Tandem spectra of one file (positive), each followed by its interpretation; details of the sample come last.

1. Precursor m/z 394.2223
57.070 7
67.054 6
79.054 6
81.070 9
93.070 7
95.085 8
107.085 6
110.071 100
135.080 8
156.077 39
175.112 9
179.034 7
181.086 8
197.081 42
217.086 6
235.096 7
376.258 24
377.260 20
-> By mass alone: 156.077 C6H10N3O2+, 135.080 C9H11O+, 110.071 C5H8N3+, 107.085 C8H11+, 95.085 C7H11+, 93.070 C7H9+, 81.070 C6H9+, 79.054 C6H7+, 67.054 C5H7+, 57.070 C4H9+. Possible markers: 110.071 (histidine immonium). Formula: undetermined. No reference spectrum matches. Retention time: 6.8 min.

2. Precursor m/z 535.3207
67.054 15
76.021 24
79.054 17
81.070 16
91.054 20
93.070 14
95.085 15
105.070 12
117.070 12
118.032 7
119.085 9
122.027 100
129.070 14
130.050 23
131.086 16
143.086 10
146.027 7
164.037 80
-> By mass alone: 143.086 C11H11+, 131.086 C10H11+, 130.050 C5H8NO3+, 129.070 C10H9+, 119.085 C9H11+, 117.070 C9H9+, 105.070 C8H9+, 95.085 C7H11+, 93.070 C7H9+, 91.054 C7H7+, 81.070 C6H9+, 79.054 C6H7+, 67.054 C5H7+. Possible markers: 91.054 (benzyl or tropylium). Candidate ion formulas, none certain: C29H47N2O5S+ (100% of fragment height). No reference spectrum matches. Retention time: 7.5 min.

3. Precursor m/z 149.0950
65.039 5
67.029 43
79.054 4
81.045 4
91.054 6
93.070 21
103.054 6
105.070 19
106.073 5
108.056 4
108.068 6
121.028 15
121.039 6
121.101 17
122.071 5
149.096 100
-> Precursor loses C2H6O to 103.054. By mass alone: 122.071 C6H8N3+, 121.101 C9H13+, 108.056 C5H6N3+, 105.070 C8H9+, 103.054 C8H7+, 93.070 C7H9+, 91.054 C7H7+, 81.045 C4H5N2+, 79.054 C6H7+, 65.039 C5H5+. Formula: undetermined. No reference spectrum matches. Retention time: 7.9 min.

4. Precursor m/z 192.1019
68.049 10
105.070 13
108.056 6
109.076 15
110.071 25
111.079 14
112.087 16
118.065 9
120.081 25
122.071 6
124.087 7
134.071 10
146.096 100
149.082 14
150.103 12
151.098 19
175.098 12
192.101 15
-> Ion formula C11H14NO2+; adduct and structure open. This scan alone may not settle the call. Confidence 0.98. Retention time: 9.2 min.
Peak assignments: 68.049: C4H6N+; 105.070: C8H9+; 118.065: C8H8N+; 120.081: C8H10N+; 146.096: C10H12N+; 192.101: C11H14NO2+ precursor

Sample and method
Species: Mus musculus
Instrument: Q Exactive
Data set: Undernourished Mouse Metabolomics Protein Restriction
